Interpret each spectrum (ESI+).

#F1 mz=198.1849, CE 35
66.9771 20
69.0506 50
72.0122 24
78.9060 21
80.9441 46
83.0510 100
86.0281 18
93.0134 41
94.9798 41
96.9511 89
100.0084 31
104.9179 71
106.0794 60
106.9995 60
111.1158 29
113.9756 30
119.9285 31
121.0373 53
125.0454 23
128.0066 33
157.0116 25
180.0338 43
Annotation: Best ion formula, uncertain: C12H24NO+. Much of the strong signal is not assigned to this ion. Eluted at 976 s.

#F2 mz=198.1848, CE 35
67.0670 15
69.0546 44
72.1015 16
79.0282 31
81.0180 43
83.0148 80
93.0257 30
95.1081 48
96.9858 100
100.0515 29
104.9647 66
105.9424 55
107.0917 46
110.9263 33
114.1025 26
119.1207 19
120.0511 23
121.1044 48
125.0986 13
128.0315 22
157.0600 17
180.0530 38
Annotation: Best ion formula, uncertain: C12H24NO+. Much of the strong signal is not assigned to this ion. Eluted at 978 s.

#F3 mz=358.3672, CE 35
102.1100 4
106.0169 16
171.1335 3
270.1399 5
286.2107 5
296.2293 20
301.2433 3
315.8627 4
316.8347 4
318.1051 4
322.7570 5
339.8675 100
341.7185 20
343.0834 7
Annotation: Best ion formula, uncertain: C22H48NO2+. Much of the strong signal is not assigned to this ion. Eluted at 979 s.

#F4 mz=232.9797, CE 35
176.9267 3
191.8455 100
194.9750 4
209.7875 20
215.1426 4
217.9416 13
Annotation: Reads as inorganic or metal-containing ion. (p = 0.80). Eluted at 985 s.

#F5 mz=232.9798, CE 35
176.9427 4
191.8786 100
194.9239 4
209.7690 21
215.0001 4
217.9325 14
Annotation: Reads as inorganic or metal-containing ion. (p = 0.80). Eluted at 990 s.

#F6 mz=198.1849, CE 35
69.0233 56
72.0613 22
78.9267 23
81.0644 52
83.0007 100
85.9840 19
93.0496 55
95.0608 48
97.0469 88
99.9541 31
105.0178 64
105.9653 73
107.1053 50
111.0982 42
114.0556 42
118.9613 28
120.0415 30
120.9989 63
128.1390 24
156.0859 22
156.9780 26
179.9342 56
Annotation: Best ion formula, uncertain: C12H24NO+. Much of the strong signal is not assigned to this ion. Eluted at 1000 s.

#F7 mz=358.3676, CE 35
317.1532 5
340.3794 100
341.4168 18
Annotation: Best ion formula, uncertain: C22H48NO2+. Much of the strong signal is not assigned to this ion. Eluted at 1003 s.

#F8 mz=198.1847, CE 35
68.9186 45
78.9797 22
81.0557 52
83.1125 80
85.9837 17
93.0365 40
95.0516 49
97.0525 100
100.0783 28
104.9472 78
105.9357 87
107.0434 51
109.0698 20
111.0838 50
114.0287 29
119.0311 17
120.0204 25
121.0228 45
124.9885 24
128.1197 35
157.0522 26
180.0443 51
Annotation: Best ion formula, uncertain: C12H24NO+. Much of the strong signal is not assigned to this ion. Eluted at 1004 s.

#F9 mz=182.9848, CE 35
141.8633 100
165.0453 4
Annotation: Reads as inorganic or metal-containing ion. (p = 0.65). Eluted at 1009 s.

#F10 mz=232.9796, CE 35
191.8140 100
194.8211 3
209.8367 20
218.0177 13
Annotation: Reads as inorganic or metal-containing ion. A better scan would help confirm this. (p = 0.78) The spectrum may be mixed. Eluted at 1014 s.

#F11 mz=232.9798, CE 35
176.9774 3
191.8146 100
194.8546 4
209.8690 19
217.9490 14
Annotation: Reads as inorganic or metal-containing ion. (p = 0.80). Eluted at 1016 s.

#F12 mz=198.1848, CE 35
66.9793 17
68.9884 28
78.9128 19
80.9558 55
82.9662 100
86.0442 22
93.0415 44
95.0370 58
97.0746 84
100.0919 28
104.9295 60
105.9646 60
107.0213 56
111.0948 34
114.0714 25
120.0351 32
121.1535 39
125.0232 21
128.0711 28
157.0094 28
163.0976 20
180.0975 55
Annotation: No confident match or formula. Eluted at 1030 s.

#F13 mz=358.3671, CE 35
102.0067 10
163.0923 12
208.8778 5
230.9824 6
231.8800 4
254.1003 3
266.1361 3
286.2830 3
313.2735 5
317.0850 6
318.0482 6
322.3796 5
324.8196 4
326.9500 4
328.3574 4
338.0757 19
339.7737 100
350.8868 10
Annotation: Composition C22H48NO2+; not identified further. A better scan would help confirm this. Much of the strong signal is not assigned to this ion. Eluted at 1033 s.

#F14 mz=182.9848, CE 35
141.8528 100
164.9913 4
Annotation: Reads as inorganic or metal-containing ion. (p = 0.65) The spectrum may be mixed. Eluted at 1033 s.

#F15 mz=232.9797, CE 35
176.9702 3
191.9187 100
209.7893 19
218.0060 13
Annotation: Reads as inorganic or metal-containing ion. (p = 0.80). Eluted at 1037 s.

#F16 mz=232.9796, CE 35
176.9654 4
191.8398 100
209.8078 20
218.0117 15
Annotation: Reads as inorganic or metal-containing ion. (p = 0.80). Eluted at 1039 s.

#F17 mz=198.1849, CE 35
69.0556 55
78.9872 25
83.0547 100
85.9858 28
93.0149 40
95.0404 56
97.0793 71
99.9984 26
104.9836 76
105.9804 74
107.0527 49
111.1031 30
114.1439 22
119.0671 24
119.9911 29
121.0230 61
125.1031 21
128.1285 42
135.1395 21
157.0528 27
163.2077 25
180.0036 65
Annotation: Best ion formula, uncertain: C12H24NO+. Much of the strong signal is not assigned to this ion. Eluted at 1051 s.

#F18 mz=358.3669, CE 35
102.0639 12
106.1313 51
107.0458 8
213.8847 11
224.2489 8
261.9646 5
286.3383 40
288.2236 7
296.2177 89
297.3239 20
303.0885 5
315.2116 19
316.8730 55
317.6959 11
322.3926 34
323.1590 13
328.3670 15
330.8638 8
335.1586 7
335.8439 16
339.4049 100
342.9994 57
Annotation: Best ion formula, uncertain: C22H48NO2+. A better scan would help confirm this. Much of the strong signal is not assigned to this ion. Eluted at 1060 s.

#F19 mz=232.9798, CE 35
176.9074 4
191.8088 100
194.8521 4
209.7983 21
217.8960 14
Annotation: Reads as inorganic or metal-containing ion. (p = 0.80). Eluted at 1065 s.

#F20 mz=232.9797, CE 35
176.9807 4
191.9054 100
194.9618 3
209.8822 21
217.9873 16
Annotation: Reads as inorganic or metal-containing ion. A better scan would help confirm this. (p = 0.78). Eluted at 1067 s.

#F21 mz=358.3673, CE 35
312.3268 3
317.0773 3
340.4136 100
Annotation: Best ion formula, uncertain: C22H48NO2+. Much of the strong signal is not assigned to this ion. Eluted at 1072 s.

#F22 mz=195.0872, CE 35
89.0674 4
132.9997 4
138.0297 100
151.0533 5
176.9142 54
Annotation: Best ion formula, uncertain: C8H11N4O2+. (p = 0.53) The spectrum may be mixed. Eluted at 1075 s.
Assigned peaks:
  138.0297 C5H4N3O2+

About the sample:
Instrument: LTQ-FT (Thermo Fisher Scientific)
Sample metadata: blank or medium control
Data set: LC-MS analysis of parsley
Repository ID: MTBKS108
